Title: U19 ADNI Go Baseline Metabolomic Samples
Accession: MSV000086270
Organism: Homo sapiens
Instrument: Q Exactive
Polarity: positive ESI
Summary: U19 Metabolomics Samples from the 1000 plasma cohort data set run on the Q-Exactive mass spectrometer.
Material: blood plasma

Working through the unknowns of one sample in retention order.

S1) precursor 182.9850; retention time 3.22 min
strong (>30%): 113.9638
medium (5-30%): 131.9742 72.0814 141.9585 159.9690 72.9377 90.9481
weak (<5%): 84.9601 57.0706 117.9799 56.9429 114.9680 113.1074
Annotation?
Reads as inorganic or metal-containing ion.

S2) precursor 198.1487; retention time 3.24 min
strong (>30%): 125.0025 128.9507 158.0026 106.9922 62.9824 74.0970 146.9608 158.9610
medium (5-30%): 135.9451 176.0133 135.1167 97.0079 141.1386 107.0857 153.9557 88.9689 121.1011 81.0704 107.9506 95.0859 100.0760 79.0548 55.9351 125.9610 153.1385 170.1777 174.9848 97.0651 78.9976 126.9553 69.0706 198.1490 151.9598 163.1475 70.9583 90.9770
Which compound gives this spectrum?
Best ion formula, uncertain: C11H20NO2+. A better scan would help confirm this. Some main peaks are unassigned, so the spectrum may be mixed.

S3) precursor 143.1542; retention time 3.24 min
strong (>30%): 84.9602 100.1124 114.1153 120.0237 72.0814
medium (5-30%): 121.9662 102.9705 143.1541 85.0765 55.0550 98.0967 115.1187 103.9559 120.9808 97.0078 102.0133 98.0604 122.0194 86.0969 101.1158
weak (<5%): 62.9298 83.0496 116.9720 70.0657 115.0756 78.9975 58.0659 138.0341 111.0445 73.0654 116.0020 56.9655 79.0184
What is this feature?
C8H19N2+; most likely C8H18N2 as [M+H]+. No structure assigned.
Annotated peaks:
- 55.0550 C4H7+ (C4H12N2 lost)
- 72.0814 C4H10N+ (C4H9N lost)
- 85.0765 C4H9N2+ (C4H10 lost)
- 86.0969 C5H12N+ (C3H7N lost)
- 98.0967 C6H12N+ (C2H7N lost)
- 100.1124 C6H14N+ (C2H5N lost)
- 143.1541 C8H19N2+ (precursor)

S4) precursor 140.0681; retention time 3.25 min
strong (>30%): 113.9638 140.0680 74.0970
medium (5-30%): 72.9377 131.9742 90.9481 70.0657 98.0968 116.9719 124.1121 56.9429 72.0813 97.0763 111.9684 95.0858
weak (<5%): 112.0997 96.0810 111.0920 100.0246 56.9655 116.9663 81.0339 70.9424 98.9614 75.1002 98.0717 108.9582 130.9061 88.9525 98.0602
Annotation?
Unassigned.

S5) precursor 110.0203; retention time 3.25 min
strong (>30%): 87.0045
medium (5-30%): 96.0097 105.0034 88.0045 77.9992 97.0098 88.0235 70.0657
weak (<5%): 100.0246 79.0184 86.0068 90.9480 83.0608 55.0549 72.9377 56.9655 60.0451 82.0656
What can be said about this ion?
Likely magnesium adduct ion: MgC2H4N3O+.

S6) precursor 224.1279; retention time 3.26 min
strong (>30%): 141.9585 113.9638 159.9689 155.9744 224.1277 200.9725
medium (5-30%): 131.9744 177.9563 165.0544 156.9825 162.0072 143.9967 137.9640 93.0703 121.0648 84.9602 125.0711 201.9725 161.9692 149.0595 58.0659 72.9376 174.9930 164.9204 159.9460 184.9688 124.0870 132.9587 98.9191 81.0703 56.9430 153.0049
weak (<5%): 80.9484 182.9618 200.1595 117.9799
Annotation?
Best ion formula, uncertain: C12H18NO3+. This spectrum alone may not be enough to confirm it. Some main peaks are unassigned, so the spectrum may be mixed.

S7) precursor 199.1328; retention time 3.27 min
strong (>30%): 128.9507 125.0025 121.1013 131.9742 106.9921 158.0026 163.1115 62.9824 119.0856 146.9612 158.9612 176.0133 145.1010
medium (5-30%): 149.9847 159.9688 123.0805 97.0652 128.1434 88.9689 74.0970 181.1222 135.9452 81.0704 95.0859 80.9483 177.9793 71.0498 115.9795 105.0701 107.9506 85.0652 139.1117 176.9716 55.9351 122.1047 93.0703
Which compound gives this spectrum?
C11H19O3+; most likely C11H18O3 as [M+H]+. No structure assigned. Some main peaks are unassigned, so the spectrum may be mixed.

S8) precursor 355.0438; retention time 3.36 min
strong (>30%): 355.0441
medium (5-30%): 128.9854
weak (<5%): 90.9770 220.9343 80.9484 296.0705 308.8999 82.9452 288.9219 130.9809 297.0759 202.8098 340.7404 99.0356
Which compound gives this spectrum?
Reads as inorganic or metal-containing ion.

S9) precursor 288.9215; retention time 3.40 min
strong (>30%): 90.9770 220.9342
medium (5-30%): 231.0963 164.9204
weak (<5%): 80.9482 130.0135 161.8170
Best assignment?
Reads as inorganic or metal-containing ion.

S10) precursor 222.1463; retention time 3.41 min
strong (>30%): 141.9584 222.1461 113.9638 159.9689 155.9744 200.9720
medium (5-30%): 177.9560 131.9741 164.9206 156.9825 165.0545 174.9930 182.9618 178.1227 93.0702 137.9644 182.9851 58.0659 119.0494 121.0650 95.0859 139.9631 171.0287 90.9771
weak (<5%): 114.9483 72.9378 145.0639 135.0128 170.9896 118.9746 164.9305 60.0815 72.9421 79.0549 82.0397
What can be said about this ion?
Composition C11H21NNaO2+; not identified further. This ion alone may not settle the call. Some main peaks are unassigned, so the spectrum may be mixed.

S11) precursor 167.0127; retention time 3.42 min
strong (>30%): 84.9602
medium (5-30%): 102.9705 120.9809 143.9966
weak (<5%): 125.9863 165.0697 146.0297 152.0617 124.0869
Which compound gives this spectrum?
Reads as inorganic or metal-containing ion.

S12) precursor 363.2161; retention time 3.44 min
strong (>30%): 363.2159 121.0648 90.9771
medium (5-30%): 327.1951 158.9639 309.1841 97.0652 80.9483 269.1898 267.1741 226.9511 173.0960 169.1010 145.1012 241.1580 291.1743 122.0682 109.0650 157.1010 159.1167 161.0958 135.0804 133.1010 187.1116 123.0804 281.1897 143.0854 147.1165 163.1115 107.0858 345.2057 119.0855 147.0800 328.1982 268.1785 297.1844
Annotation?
Tentatively Hydrocortisone, CC12CCC(=O)C=C1CCC1C2C(O)CC2(C)C1CCC2(O)C(=O)CO (C21H30O5, [M+H]+). Class: Steroids and steroid derivatives.
Candidates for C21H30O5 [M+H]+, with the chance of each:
- Hydrocortisone, CC12CCC(=O)C=C1CCC1C2C(O)CC2(C)C1CCC2(O)C(=O)CO, p=0.62
- CC12CCC(=O)C=C1CCC1(O)C2CCC2(C)C1CCC2(O)C(=O)CO, p=0.05
- 18-hydroxycorticosterone, CC12CCC(=O)C=C1CCC1C2C(O)CC2(CO)C(C(=O)CO)CCC12, p=0.05
- CC12CCC(=O)C=C1CCC1C2C(O)CC2(C)C1CCC21OC1(O)CO, p=0.03
- CC12CCC(=O)C=C1CCC1C3CCC(O)(C(=O)CO)C3(C)CCC12O, p=0.03
- not listed, p=0.22
Annotated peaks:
- 97.0652 C6H9O+
- 107.0858 C8H11+
- 109.0650 C7H9O+
- 119.0855 C9H11+
- 121.0648 C8H9O+
- 123.0804 C8H11O+
- 133.1010 C10H13+
- 135.0804 C9H11O+
- 143.0854 C11H11+
- 145.1012 C11H13+
- 147.0800 C10H11O+
- 147.1165 C11H15+
- 157.1010 C12H13+
- 159.1167 C12H15+
- 161.0958 C11H13O+
- 163.1115 C11H15O+
- 169.1010 C13H13+
- 173.0960 C12H13O+
- 187.1116 C13H15O+
- 241.1580 C17H21O+
- 267.1741 C19H23O+ (C2H8O4 lost)
- 269.1898 C19H25O+ (C2H6O4 lost)
- 281.1897 C20H25O+ (CH6O4 lost)
- 291.1743 C21H23O+ (H8O4 lost)
- 297.1844 C20H25O2+ (CH6O3 lost)
- 309.1841 C21H25O2+ (3 H2O lost)
- 327.1951 C21H27O3+ (2 H2O lost)
- 345.2057 C21H29O4+ (H2O lost)
- 363.2159 C21H31O5+ (precursor)

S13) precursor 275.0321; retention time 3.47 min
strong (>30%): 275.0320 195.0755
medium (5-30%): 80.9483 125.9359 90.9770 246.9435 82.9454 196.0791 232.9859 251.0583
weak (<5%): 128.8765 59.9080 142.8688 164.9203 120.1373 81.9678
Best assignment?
Reads as inorganic or metal-containing ion.

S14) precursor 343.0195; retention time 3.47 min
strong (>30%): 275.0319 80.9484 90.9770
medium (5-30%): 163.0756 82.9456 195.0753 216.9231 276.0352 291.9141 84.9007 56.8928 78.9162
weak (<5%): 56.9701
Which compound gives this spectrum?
[M+Na]+ of C12H17O4PS2; a weak lead is Phenthoate, CCOC(=O)C(SP(=S)(OC)OC)c1ccccc1 or something close to it.
Candidates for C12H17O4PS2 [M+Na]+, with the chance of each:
- Phenthoate, CCOC(=O)C(SP(=S)(OC)OC)c1ccccc1, p=0.42
- not listed, p=0.58

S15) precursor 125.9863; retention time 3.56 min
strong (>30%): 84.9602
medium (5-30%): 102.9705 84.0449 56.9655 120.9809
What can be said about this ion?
Likely calcium adduct ion: CaC3H4NO2+.

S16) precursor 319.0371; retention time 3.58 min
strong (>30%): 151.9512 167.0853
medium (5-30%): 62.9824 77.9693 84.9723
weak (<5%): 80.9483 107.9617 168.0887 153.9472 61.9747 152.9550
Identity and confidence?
Reads as inorganic or metal-containing ion.
